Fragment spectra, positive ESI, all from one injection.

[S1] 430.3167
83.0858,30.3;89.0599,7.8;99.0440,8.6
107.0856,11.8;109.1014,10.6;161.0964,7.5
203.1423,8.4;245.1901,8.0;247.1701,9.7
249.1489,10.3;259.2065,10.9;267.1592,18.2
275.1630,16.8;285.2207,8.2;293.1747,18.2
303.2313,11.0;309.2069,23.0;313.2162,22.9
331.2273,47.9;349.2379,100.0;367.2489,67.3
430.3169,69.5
Candidate ion formulas, none certain: C23H44NO6+, score 0.61. Assuming C23H44NO6+: fragment formulas: 367.2489 C21H35O5+, 349.2379 C21H33O4+, 331.2273 C21H31O3+, 313.2162 C21H29O2+, 303.2313 C20H31O2+, 285.2207 C20H29O+, 203.1423 C14H19O+, 161.0964 C11H13O+, 109.1014 C8H13+, 107.0856 C8H11+, 99.0440 C5H7O2+, 83.0858 C6H11+. RT 7.3 min.

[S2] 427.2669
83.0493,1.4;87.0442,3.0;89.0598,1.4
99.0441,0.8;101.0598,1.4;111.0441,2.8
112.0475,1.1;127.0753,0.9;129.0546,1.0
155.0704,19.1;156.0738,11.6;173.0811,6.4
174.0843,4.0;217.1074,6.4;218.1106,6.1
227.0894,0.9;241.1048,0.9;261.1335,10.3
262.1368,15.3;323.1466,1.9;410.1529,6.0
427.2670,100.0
Small ions: 173.0811 C8H13O4+, 155.0704 C8H11O3+, 129.0546 C6H9O3+, 111.0441 C6H7O2+, 101.0598 C5H9O2+, 89.0598 C4H9O2+, 87.0442 C4H7O2+, 83.0493 C5H7O+. RT 8.5 min.

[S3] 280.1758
83.0858,1.3;89.0598,30.7 [C4H9O2+];99.0442,11.9 [C5H7O2+]
101.0234,5.2 [C4H5O3+];101.0598,2.3;101.0963,2.6
107.0704,7.9 [C4H11O3+];145.0496,100.0 [C6H9O4+];145.1224,24.0 [C8H17O2+]
163.1330,13.5 [C8H19O3+];263.1495,1.9
Tentatively 4-[2-(2-butoxyethoxy)ethoxy]-4-oxobutanoic acid, CCCCOCCOCCOC(=O)CCC(=O)O (C12H22O6, [M+NH4]+). Confidence 0.54. RT 6.7 min.
Chance of each structure for C12H22O6 [M+NH4]+: 4-[2-(2-butoxyethoxy)ethoxy]-4-oxobutanoic acid, CCCCOCCOCCOC(=O)CCC(=O)O, p=0.54; not listed, p=0.46

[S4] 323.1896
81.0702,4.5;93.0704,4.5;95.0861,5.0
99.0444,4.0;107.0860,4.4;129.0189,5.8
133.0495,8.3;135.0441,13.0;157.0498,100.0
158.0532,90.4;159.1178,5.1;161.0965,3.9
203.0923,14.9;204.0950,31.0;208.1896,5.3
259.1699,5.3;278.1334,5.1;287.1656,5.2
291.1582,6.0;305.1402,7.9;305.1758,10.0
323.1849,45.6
Likely formula C14H24O7 ([M+NH4]+, ion C14H28NO7+). What was isolated is the M+1 isotope of that ion. Confidence 0.87. RT 7.0 min.

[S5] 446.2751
81.0702,13.7 [C6H9+];85.0649,23.6 [C5H9O+];87.0443,72.4 [C4H7O2+]
89.0598,100.0 [C4H9O2+];99.0803,21.7 [C6H11O+];103.0392,15.9 [C4H7O3+]
111.0440,12.3 [C6H7O2+];131.0704,22.2 [C6H11O3+];133.0860,84.6 [C6H13O3+]
143.1071,12.8 [C8H15O2+];173.1174,20.1 [C9H17O3+];177.1124,13.9 [C8H17O4+]
201.1122,25.7 [C10H17O4+];233.1173,15.7 [C14H17O3+];251.1271,20.2
273.1492,14.3;291.1591,20.0;309.1700,22.0
329.2110,12.7 [C21H29O3+];401.2184,12.4 [C20H33O8+ (loss of C2H7N)];411.1653,16.1
446.2711,28.2 [C22H40NO8+ precursor]
Ion formula probably C22H40NO8+. This scan alone may not settle the call. Confidence 0.70. RT 4.9 min.

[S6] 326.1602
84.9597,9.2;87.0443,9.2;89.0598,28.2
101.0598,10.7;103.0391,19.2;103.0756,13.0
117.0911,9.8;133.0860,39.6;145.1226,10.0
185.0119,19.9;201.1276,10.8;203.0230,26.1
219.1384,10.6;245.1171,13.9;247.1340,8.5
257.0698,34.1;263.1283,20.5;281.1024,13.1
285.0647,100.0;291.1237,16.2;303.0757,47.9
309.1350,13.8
Composition C16H24NO6+; not identified further. This scan alone may not settle the call. RT 6.2 min.

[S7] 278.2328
81.0703,26.3 [C6H9+];95.0854,13.7 [C7H11+];97.0650,13.2 [C6H9O+]
99.0441,14.8 [C5H7O2+];99.0804,37.3 [C6H11O+];101.0600,30.8 [C5H9O2+]
111.0443,18.3 [C6H7O2+];115.0755,65.6 [C6H11O2+];117.0910,20.3 [C6H13O2+]
123.0806,23.7 [C8H11O+];127.0752,12.2 [C7H11O2+];141.0909,12.6 [C8H13O2+]
143.0703,16.7 [C7H11O3+];151.0755,11.2;155.0701,13.4
157.1225,92.0;161.0809,16.0;215.1275,13.2
233.1749,100.0 [C12H25O4+ (loss of C2H7N)];243.1603,13.9;260.2014,40.9
261.1333,33.5
Likely formula C14H28O4 ([M+NH4]+, ion C14H32NO4+). Confidence 0.73. RT 6.5 min.

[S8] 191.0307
76.0219,3.9;83.0494,1.1;87.0443,1.3
88.0217,100.0 [C3H6NS+];97.0649,1.9;101.0598,2.4
104.0165,3.4;111.0441,1.8;115.0755,2.4
119.9938,9.2 [C3H6NS2+ (loss of C3H5NO)];121.0234,1.5;129.0546,1.2
138.0043,30.8 [C3H8NOS2+ (loss of C3H3N)];139.9822,1.2;155.0705,1.2
163.0583,1.6;167.9772,2.3;173.0813,4.4
191.0309,21.4 [C6H11N2OS2+ precursor]
Likely formula C6H10N2OS2 ([M+H]+, ion C6H11N2OS2+). Confidence 0.75. RT 2.9 min.
Chance of each structure for C6H10N2OS2 [M+H]+: N#CCCSC(=S)NCCO (in silico), p=0.05; CN(C)C(=S)S(=O)CCC#N (in silico), p=0.05; not listed, p=0.90

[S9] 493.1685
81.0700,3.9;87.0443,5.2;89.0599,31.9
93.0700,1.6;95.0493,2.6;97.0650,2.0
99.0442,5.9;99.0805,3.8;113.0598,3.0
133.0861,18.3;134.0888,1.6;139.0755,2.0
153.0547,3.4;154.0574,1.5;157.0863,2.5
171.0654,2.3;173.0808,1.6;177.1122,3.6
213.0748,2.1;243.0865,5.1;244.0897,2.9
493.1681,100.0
Small ions: 173.0808 C8H13O4+, 171.0654 C8H11O4+, 157.0863 C8H13O3+, 153.0547 C8H9O3+, 139.0755 C8H11O2+, 133.0861 C6H13O3+, 113.0598 C6H9O2+, 99.0805 C6H11O+, 99.0442 C5H7O2+, 97.0650 C6H9O+, 95.0493 C6H7O+, 89.0599 C4H9O2+, 87.0443 C4H7O2+, 81.0700 C6H9+. Possible markers: 133.0861 (polyethylene glycol unit), 89.0599 (polyethylene glycol unit). RT 6.9 min.

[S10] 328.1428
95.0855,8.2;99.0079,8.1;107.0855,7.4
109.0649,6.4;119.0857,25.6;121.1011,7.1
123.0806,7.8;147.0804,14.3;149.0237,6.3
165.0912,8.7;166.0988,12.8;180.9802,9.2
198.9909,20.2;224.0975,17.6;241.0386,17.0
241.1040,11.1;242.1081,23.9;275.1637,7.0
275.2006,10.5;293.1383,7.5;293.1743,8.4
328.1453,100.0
Small ions: 165.0912 C10H13O2+, 123.0806 C8H11O+, 121.1011 C9H13+, 119.0857 C9H11+, 109.0649 C7H9O+, 107.0855 C8H11+, 99.0079 C4H3O3+, 95.0855 C7H11+. RT 6.8 min.

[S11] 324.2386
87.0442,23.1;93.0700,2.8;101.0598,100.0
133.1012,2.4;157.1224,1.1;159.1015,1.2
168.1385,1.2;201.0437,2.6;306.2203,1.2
Candidate ion formulas, none certain: C15H34NO6+, score 0.69. Assuming C15H34NO6+: fragment formulas: 101.0598 C5H9O2+, 87.0442 C4H7O2+. RT 7.9 min.

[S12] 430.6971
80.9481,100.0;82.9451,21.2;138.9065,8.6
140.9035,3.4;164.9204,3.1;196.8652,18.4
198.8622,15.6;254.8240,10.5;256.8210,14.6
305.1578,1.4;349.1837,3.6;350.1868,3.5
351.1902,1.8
Likely inorganic or metal-containing ion. Confidence 0.80. RT 0.7 min.

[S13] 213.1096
81.0701,1.5 [C6H9+];85.0651,1.7 [C5H9O+];88.0759,2.7
93.0699,2.6 [C7H9+];95.0494,2.4 [C6H7O+];95.0855,2.6 [C7H11+]
107.0855,3.1 [C8H11+];109.0649,2.7 [C7H9O+];111.0438,2.3 [C6H7O2+]
111.0808,2.2 [C7H11O+];123.0806,1.5 [C8H11O+ (loss of CH7NaO3)];127.0367,6.3 [C4H8NaO3+ (loss of C5H10O)]
130.1228,1.7;135.0442,1.6;135.0805,4.5 [C9H11O+ (loss of H7NaO3)]
149.0963,2.5;153.0547,12.7;153.0912,4.4 [C9H13O2+ (loss of H5NaO2)]
167.1073,2.0;177.0910,2.7;195.0999,3.2 [C9H16NaO3+ (loss of H2O)]
213.1097,100.0 [C9H18NaO4+ precursor]
Composition C9H18NaO4+; not identified further. Another ion of the same compound would help confirm this. Confidence 0.97. RT 3.3 min.

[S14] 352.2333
85.0648,5.5 [C5H9O+];87.0442,10.3 [C4H7O2+];89.0598,7.4 [C4H9O2+]
99.0442,8.2 [C5H7O2+];101.0598,100.0 [C5H9O2+];113.0598,5.6 [C6H9O2+]
115.0756,5.0 [C6H11O2+];127.0753,7.9 [C7H11O2+];131.0701,5.1 [C6H11O3+]
135.0798,4.9 [C9H11O+];159.0655,18.3 [C7H11O4+];201.1121,8.1
209.1170,5.8;271.1327,5.7;271.2049,6.2
277.1825,4.5;288.2040,8.8;289.1466,4.5
316.1939,4.7;317.1379,4.7;317.2103,6.4
335.1499,7.6
Ion formula probably C16H34NO7+. Another ion of the same compound would help confirm this. Confidence 0.82. RT 6.4 min.

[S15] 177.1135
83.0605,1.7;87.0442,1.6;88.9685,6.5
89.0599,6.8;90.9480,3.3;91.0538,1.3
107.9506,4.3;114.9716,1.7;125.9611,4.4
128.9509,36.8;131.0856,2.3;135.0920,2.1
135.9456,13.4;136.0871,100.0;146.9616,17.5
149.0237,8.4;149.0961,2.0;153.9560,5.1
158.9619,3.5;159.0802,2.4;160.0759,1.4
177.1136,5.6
Small ions: 136.0871 C7H10N3+, 89.0599 C4H9O2+. RT 1.8 min.

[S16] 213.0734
83.0494,2.3 [C5H7O+];87.0443,3.4 [C4H7O2+];88.0759,4.3
90.0188,2.2;93.0698,4.9 [C7H9+];95.0494,3.5 [C6H7O+]
95.0855,3.9 [C7H11+];107.0856,5.2;109.0651,3.7 [C7H9O+]
111.0442,4.0 [C6H7O2+];121.1012,2.9;125.0598,2.9 [C7H9O2+ (loss of CH5NaO3)]
127.0367,9.2 [C4H8NaO3+ (loss of C4H6O2)];135.0808,9.2;149.0963,4.5
153.0548,28.1 [C8H9O3+ (loss of H5NaO2)];153.0910,7.4;167.1067,4.0
171.0651,3.3 [C8H11O4+ (loss of H3NaO)];177.0912,5.1;195.1018,5.2
213.0740,100.0 [C8H14NaO5+ precursor]
Likely formula C8H14O5 ([M+Na]+, ion C8H14NaO5+). Another ion of the same compound would help confirm this. Confidence 0.81. RT 3.3 min.

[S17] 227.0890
83.0493,25.9 [C5H7O+];93.0701,14.9 [C7H9+];99.0441,23.9 [C5H7O2+]
100.1121,39.7;107.0856,17.9 [C8H11+];109.0648,18.3 [C7H9O+]
111.0441,17.7 [C6H7O2+];114.0914,13.1;121.1013,26.6
123.0805,39.1 [C8H11O+];125.0598,13.5 [C7H9O2+];145.1013,14.3
149.0965,13.6;151.0754,12.4 [C9H11O2+ (loss of H5NaO3)];153.0548,58.3 [C8H9O3+ (loss of CH7NaO2)]
163.1119,27.8;167.1067,20.4;191.1066,22.7
209.1171,29.3;209.1677,15.0;213.0756,33.5
227.0892,100.0 [C9H16NaO5+ precursor]
Ion formula probably C9H16NaO5+. This spectrum alone may not be enough to confirm it. Confidence 0.77. RT 4.4 min.

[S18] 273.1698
81.0700,7.5 [C6H9+];83.0493,6.6 [C5H7O+];83.0858,10.6 [C6H11+]
89.0598,63.0 [C4H9O2+];95.0856,10.8 [C7H11+];99.0805,8.5 [C6H11O+]
101.0962,9.0 [C6H13O+];107.0704,28.5 [C4H11O3+];107.0854,5.1 [C8H11+]
109.1013,9.8 [C8H13+];111.0441,30.2 [C6H7O2+];113.0599,5.7 [C6H9O2+]
145.1224,6.4 [C8H17O2+];155.0704,100.0 [C8H11O3+];157.0860,13.5 [C8H13O3+]
163.1330,48.2 [C8H19O3+];175.0156,29.7;175.1484,5.9 [C13H19+ (loss of CH6O5)]
187.0156,17.7;215.0470,32.7;228.1962,28.8
229.1801,41.7 [C13H25O3+ (loss of CO2)]
Ion formula probably C14H25O5+. Confidence 0.83. RT 7.7 min.
Chance of each structure for C14H26O6 [M+H-H2O]+: 6-[2-(2-butoxyethoxy)ethoxy]-6-oxohexanoic acid, CCCCOCCOCCOC(=O)CCCCC(=O)O, p=0.14; not listed, p=0.86

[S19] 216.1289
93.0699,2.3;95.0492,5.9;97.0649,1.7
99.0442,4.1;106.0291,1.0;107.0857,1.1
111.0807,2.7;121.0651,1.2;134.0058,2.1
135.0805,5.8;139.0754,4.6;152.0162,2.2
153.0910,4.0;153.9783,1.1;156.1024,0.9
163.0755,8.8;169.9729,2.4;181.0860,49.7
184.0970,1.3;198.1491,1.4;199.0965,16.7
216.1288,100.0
Unknown. RT 3.6 min.

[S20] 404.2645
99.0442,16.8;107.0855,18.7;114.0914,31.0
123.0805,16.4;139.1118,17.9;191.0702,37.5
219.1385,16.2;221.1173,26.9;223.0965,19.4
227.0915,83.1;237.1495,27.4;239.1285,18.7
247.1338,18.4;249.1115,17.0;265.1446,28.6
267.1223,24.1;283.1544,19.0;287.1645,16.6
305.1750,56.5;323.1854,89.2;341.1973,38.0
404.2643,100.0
Small ions: 139.1118 C9H15O+, 123.0805 C8H11O+, 114.0914 C6H12NO+, 107.0855 C8H11+, 99.0442 C5H7O2+. Candidate ion formulas, none certain: C20H38NO7+, score 0.16. RT 5.2 min.

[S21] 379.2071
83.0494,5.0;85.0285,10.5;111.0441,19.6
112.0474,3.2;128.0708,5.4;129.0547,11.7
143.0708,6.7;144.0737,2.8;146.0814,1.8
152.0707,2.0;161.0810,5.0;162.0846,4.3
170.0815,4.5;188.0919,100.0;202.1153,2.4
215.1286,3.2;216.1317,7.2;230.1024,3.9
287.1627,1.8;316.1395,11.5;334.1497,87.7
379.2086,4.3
Neutral losses: C2H7N to 334.1497. Small ions: 161.0810 C7H13O4+, 143.0708 C7H11O3+, 129.0547 C6H9O3+, 128.0708 C6H10NO2+, 111.0441 C6H7O2+, 85.0285 C4H5O2+. Candidate ion formulas, none certain: C16H31N2O8+, score 0.12. RT 0.9 min.

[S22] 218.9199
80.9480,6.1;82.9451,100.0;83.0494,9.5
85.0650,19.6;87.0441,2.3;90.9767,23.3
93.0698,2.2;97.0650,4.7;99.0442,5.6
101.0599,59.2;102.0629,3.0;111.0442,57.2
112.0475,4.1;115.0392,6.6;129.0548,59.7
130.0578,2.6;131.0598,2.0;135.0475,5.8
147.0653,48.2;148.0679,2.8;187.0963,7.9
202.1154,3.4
Unassigned. RT 0.6 min.

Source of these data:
Source given for the study: environmental samples
Mass spectrometer: Q Exactive
Study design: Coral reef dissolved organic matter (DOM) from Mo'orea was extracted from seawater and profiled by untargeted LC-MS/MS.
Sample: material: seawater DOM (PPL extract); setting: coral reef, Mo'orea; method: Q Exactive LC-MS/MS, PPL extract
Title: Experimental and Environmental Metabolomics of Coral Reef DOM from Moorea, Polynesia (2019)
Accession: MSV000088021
